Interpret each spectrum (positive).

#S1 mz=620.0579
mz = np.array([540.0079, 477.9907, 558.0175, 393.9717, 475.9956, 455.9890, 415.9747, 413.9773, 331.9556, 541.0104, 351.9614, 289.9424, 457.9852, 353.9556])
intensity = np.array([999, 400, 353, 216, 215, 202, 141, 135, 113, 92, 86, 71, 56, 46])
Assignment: Likely inorganic or metal-containing ion. Retention 3.4 min.

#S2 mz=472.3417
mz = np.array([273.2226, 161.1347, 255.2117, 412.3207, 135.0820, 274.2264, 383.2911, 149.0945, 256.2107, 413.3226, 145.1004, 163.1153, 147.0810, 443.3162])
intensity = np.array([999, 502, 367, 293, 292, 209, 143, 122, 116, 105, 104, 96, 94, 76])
assignment = ["C19H29O+", "", "C19H27+", "C27H42NO2+ (loss of C2H4O2)", "", "", "", "", "", "", "C11H13+", "", "C10H11O+", "C28H43O4+ (loss of CH3N)"]
Assignment: Best ion formula, uncertain: C29H46NO4+. This scan alone may not settle the call. Retention 3.5 min.

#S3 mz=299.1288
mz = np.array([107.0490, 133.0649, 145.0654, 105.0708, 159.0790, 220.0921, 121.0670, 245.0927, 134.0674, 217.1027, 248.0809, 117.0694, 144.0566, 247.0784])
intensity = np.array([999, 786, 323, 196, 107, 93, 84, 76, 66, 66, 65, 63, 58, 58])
assignment = ["C7H7O+", "C9H9O+", "C10H9O+", "C8H9+", "", "", "", "", "", "", "", "C9H9+", "", ""]
Assignment: The ion is C18H19O4+. This scan alone may not settle the call. Retention 3.5 min.
Ranked candidates for C18H18O4 [M+H]+: Enterolactone, O=C1OCC(Cc2cccc(O)c2)C1Cc1cccc(O)c1, p=0.24; 3,4-bis[(4-hydroxyphenyl)methyl]oxolan-2-one, O=C1OCC(Cc2ccc(O)cc2)C1Cc1ccc(O)cc1, p=0.07; other, p=0.69

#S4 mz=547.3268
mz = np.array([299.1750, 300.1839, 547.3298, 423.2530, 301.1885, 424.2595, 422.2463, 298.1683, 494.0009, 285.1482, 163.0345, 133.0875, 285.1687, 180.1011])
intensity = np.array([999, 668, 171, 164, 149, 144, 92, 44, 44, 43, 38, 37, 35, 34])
assignment = ["C18H23N2O2+", "C18H24N2O2+•", "C32H43N4O4+ (precursor)", "C27H35O4+", "", "C25H34N3O3+", "", "", "", "C18H21O3+", "", "", "", ""]
Assignment: C32H43N4O4+; most likely C32H42N4O4 as [M+H]+. No structure assigned. Retention 3.6 min.

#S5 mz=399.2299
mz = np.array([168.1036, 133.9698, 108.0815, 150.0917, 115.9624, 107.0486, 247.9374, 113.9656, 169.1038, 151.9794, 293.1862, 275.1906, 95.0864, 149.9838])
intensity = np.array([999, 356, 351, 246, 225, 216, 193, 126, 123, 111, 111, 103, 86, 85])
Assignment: Best ion formula, uncertain: C23H31N2O4+. This scan alone may not settle the call. Some main peaks are unassigned, so the spectrum may be mixed. Retention 3.6 min.

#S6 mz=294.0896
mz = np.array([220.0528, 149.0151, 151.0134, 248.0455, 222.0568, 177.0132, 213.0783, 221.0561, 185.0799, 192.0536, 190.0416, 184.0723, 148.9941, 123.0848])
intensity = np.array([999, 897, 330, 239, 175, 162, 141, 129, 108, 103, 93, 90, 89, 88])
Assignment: Unassigned. Retention 3.7 min.

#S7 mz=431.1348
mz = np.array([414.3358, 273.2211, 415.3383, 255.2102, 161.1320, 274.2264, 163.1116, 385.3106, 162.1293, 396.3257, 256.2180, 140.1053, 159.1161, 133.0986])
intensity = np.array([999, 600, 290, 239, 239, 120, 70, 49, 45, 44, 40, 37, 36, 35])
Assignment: The ion is C20H25ClN2NaO5+. This ion alone may not settle the call. Some main peaks are unassigned, so the spectrum may be mixed. Retention 3.7 min.

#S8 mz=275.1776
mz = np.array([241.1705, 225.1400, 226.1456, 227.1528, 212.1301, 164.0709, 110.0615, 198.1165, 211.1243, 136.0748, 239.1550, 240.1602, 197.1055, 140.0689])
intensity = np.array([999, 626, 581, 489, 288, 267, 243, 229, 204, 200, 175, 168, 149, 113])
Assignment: Reads as calcium adduct ion (CaC13H28N2Na+). Retention 3.7 min.

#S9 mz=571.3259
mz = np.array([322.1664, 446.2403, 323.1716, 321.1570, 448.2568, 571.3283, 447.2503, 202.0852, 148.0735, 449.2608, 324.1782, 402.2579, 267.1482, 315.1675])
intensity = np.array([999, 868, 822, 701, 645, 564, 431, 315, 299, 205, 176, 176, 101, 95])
assignment = ["", "C25H33N3NaO3+", "", "", "C25H35N3NaO3+", "C32H44N4NaO4+ (precursor)", "C27H36NaO4+", "C10H10N4O+•", "C7H11NNaO+", "", "", "", "", "C16H24N2NaO3+"]
Assignment: Best ion formula, uncertain: C32H44N4NaO4+. Retention 3.7 min.

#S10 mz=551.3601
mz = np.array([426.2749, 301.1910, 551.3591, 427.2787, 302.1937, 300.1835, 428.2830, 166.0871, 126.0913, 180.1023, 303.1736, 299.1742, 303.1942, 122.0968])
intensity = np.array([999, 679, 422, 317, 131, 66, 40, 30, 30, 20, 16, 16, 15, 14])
assignment = ["C25H36N3O3+", "C18H25N2O2+", "C32H47N4O4+ (precursor)", "", "", "", "", "", "", "", "", "", "", ""]
Assignment: Best ion formula, uncertain: C32H47N4O4+. Retention 3.8 min.

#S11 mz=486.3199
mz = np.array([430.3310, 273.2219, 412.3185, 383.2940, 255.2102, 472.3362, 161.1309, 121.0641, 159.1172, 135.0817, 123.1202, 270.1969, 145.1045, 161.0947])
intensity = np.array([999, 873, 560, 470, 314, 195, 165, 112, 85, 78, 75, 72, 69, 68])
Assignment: Mass differences fit C2H2O3 to 412.3185. Small ions: 159.1172 C12H15+. Retention 3.8 min.

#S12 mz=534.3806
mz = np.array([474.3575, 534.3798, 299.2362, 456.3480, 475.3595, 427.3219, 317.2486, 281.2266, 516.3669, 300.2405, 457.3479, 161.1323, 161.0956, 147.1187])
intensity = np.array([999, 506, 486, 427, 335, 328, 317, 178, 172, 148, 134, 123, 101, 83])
assignment = ["C29H48NO4+ (loss of C2H4O2)", "C31H52NO6+ (precursor)", "C21H31O+", "C29H46NO3+ (loss of C2H6O3)", "", "C28H43O3+", "C21H33O2+", "C21H29+", "C31H50NO5+ (loss of H2O)", "", "", "C12H17+", "C11H13O+", ""]
Assignment: C31H52NO6+; most likely C31H51NO6 as [M+H]+. No structure assigned. Retention 3.8 min.

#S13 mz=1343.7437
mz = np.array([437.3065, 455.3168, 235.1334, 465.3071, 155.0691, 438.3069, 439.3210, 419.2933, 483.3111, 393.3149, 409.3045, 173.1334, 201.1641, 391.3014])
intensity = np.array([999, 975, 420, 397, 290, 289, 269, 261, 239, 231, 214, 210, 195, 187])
assignment = ["C29H41O3+", "C29H43O4+", "C14H19O3+", "C23H45O9+", "", "", "C29H43O3+", "C29H39O2+", "C30H43O5+", "C28H41O+", "", "C13H17+", "C15H21+", "C28H39O+"]
Assignment: [M+H]+ of C72H110O23; a weak lead is CC1CCC2(C(=O)OC3OC(CO)C(O)C(O)C3O)CCC3(C)C(=CCC4C5(C)CC(O)C(OC(=O)C6(C)C(O)C(O)CC7(C)C6CCC6(C)C7CC=C7C8C(O)C(C)(C)CCC8(C(=O)OC8OC(CO)C(O)C(O)C8O)CCC76C)C(C)(C(=O)O)C5CCC43C)C2C1(C)O or something close to it. Retention 4.0 min.
Ranked candidates for C72H110O23 [M+H]+: CC1CCC2(C(=O)OC3OC(CO)C(O)C(O)C3O)CCC3(C)C(=CCC4C5(C)CC(O)C(O)C(C)(C(=O)OC6C(O)CC7(C)C(CCC8(C)C7CC=C7C9C(C(=O)OC%10OC(CO)C(O)C(O)C%10O)(CCC(C)C9(C)O)CCC78C)C6(C)C(=O)O)C5CCC43C)C2C1(C)O, p=0.18; CC1CCC2(C(=O)OC3OC(CO)C(O)C(O)C3O)CCC3(C)C(=CCC4C5(C)CC(O)C(OC(=O)C6(C)C(O)C(O)CC7(C)C6CCC6(C)C7CC=C7C8C(O)C(C)(C)CCC8(C(=O)OC8OC(CO)C(O)C(O)C8O)CCC76C)C(C)(C(=O)O)C5CCC43C)C2C1(C)O, p=0.10; CC1CCC2(C(=O)OC3OC(CO)C(O)C(O)C3O)CCC3(C)C(=CCC4C5(C)CC(O)C(O)C(C)(C(=O)OC6C(O)CC7(C)C(CCC8(C)C7CC=C7C9C(O)C(C)(C)CCC9(C(=O)OC9OC(CO)C(O)C(O)C9O)CCC78C)C6(C)C(=O)O)C5CCC43C)C2C1(C)O, p=0.05; other, p=0.67

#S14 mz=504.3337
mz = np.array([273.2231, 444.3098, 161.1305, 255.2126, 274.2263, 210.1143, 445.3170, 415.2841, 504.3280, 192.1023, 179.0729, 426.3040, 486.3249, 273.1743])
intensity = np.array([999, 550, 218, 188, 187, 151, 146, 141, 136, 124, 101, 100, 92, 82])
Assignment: Best ion formula, uncertain: C29H46NO6+. This scan alone may not settle the call. Retention 4.0 min.

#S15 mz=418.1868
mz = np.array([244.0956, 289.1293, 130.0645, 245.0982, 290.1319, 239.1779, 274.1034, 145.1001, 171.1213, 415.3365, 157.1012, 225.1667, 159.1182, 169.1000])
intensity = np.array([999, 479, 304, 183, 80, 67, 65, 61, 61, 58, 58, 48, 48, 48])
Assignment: Small ions: 157.1012 C12H13+, 130.0645 C9H8N+. Often a marker: 130.0645 (indole methylene); isomers are possible. Retention 4.0 min.

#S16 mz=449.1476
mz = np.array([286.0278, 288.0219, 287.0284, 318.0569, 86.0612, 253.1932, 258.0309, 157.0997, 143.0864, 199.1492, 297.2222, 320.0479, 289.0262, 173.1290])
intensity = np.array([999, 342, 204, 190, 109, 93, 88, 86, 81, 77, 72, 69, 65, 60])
assignment = ["C15H9ClNO3+", "", "", "C19H11ClN2O+•", "", "", "C14H9ClNO2+", "", "C11H11+", "C15H19+", "", "C19H11ClNO2+", "", "C8H17N2O2+"]
Assignment: Best ion formula, uncertain: C22H26ClN2O6+. Retention 4.4 min.
Ranked candidates for C22H25ClN2O6 [M+H]+: CCOC(=O)c1c(COCCNC(C)=O)nc(C)c(C(=O)OC)c1-c1ccccc1Cl (in silico), p=0.12; other, p=0.88

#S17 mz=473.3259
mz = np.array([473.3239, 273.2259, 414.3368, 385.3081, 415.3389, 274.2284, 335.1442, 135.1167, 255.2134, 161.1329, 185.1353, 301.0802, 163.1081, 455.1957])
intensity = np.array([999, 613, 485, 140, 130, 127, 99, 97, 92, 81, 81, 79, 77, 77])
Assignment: Small ions: 163.1081 C6H15N2O3+, 161.1329 C12H17+, 135.1167 C10H15+. Retention 4.4 min.

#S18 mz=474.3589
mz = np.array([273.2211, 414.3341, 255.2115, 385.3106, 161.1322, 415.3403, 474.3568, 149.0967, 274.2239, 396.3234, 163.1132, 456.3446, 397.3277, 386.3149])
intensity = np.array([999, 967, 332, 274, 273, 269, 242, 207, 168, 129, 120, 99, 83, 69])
assignment = ["C19H29O+", "", "C19H27+", "C26H41O2+ (loss of C3H7NO2)", "C12H17+", "", "C29H48NO4+ (precursor)", "C10H13O+", "", "", "", "", "", ""]
Assignment: The ion is C29H48NO4+. This scan alone may not settle the call. Retention 4.4 min.

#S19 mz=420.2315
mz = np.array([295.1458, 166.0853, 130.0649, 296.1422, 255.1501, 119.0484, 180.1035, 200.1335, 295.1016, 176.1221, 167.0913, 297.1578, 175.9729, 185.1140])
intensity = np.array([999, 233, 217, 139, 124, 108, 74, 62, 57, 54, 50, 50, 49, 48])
assignment = ["C18H19N2O2+", "", "C9H8N+", "C22H18N+", "C16H19N2O+", "C8H7O+", "", "", "", "", "", "", "", ""]
Assignment: Best ion formula, uncertain: C25H30N3O3+. This scan alone may not settle the call. Retention 4.4 min.

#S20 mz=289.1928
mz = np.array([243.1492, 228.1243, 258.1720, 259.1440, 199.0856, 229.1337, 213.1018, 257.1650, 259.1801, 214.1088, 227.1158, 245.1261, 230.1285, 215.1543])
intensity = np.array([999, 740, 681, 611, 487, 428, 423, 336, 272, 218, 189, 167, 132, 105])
assignment = ["C15H19N2O+ (loss of C2H6O)", "", "C16H22N2O+•", "C15H19N2O2+ (loss of C2H6)", "", "C14H17N2O+ (loss of C3H8O)", "", "C16H21N2O+ (loss of CH4O)", "C16H23N2O+ (loss of CH2O)", "", "", "", "", "C14H19N2+ (loss of C3H6O2)"]
Assignment: Best ion formula, uncertain: C17H25N2O2+. This scan alone may not settle the call. Retention 4.5 min.

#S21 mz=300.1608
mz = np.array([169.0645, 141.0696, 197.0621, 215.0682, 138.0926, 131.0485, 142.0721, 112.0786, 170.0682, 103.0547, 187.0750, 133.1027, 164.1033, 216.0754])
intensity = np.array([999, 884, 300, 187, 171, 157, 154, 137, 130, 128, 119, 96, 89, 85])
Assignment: Small ions: 141.0696 C11H9+, 103.0547 C8H7+. Retention 4.5 min.

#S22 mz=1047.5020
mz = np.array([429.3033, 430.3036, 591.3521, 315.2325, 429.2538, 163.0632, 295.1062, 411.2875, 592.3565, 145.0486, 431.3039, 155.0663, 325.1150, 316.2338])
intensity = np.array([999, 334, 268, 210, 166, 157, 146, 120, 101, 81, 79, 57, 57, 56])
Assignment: Best ion formula, uncertain: C50H79O23+. This ion alone may not settle the call. Retention 4.5 min.

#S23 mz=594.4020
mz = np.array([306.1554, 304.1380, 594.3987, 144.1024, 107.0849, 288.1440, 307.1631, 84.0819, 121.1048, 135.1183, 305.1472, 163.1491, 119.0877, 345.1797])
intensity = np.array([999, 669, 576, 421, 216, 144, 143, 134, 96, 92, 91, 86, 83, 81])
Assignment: Small ions: 163.1491 C12H19+, 144.1024 C7H14NO2+, 107.0849 C8H11+. Retention 4.5 min.

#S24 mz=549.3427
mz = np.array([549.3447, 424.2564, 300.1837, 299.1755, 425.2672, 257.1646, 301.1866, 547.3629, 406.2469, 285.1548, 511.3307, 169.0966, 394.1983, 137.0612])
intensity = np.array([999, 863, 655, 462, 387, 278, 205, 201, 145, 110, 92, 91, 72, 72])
assignment = ["C32H45N4O4+ (precursor)", "", "C18H24N2O2+•", "C18H23N2O2+", "", "C16H21N2O+", "", "", "", "C12H21N4O4+", "C29H43N4O4+ (loss of C3H2)", "C8H13N2O2+", "", ""]
Assignment: Best ion formula, uncertain: C32H45N4O4+. Retention 4.5 min.

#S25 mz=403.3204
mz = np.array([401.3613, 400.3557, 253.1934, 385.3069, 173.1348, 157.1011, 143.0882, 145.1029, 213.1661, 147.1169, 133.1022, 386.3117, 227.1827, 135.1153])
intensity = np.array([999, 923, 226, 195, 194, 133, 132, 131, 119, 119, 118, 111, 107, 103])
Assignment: The ion is C26H43O3+. This scan alone may not settle the call. Some main peaks are unassigned, so the spectrum may be mixed. Retention 4.6 min.

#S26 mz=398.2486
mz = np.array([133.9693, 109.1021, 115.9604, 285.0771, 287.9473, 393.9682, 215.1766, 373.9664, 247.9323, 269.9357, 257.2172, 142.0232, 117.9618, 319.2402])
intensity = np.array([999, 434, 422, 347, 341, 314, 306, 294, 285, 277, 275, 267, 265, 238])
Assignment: Small ions: 109.1021 C8H13+. Retention 4.7 min.

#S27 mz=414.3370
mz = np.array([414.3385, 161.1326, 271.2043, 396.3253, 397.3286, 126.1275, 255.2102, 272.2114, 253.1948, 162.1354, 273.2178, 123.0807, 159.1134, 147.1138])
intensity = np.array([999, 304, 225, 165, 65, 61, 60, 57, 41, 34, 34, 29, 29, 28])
assignment = ["C27H44NO2+ (precursor)", "C12H17+", "", "C27H42NO+ (loss of H2O)", "", "C8H16N+", "C19H27+", "", "C19H25+", "", "", "C8H11O+", "", ""]
Assignment: Tentatively Solasodine, CC1CCC2(NC1)OC1CC3C4CC=C5CC(O)CCC5(C)C4CCC3(C)C1C2C (C27H43NO2, [M+H]+). Likely class: Steroids and steroid derivatives. This scan alone may not settle the call. Retention 4.7 min.
Ranked candidates for C27H43NO2 [M+H]+: Solasodine, CC1CCC2(NC1)OC1CC3C4CC=C5CC(O)CCC5(C)C4CCC3(C)C1C2C, p=0.67; CC1=C(CCC(C)CN)OC2CC3C4CC=C5CC(O)CCC5(C)C4CCC3(C)C12, p=0.04; CC1CCC2(NC1)OC1CC3C4CC=C5CC(O)CCC5(C)C4CCC3C1(C)C2C, p=0.03; CC1CCC2(NC1)OC1CC3C4CCC5CCC=C(O)C5(C)C4CCC3(C)C1C2C, p=0.03; other, p=0.23

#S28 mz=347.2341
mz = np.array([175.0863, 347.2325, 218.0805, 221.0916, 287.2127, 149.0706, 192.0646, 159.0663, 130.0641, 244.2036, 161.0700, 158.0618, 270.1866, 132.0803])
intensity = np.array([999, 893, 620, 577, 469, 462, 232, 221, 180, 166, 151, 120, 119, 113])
assignment = ["C10H11N2O+", "C20H31N2O3+ (precursor)", "C12H12NO3+", "C11H13N2O3+", "C18H27N2O+ (loss of C2H4O2)", "C8H9N2O+", "", "", "", "", "", "", "C18H24NO+ (loss of C2H7NO2)", "C9H10N+"]
Assignment: C20H31N2O3+; most likely C20H30N2O3 as [M+H]+. No structure assigned. Retention 4.8 min.

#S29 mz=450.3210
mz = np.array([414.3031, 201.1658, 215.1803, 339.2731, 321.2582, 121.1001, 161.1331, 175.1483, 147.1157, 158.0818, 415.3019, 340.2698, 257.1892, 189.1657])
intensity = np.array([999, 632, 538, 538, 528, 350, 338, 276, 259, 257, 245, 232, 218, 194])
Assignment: Best ion formula, uncertain: C26H44NO5+. This scan alone may not settle the call. Retention 4.8 min.

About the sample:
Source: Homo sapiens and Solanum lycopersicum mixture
Acquired on: maXis
Study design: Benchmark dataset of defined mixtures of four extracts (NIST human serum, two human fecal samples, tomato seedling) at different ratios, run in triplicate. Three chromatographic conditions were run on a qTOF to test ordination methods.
Extract: 70/30 methanol/water, SPE Oasis HLB
Serum percent: 0
Material: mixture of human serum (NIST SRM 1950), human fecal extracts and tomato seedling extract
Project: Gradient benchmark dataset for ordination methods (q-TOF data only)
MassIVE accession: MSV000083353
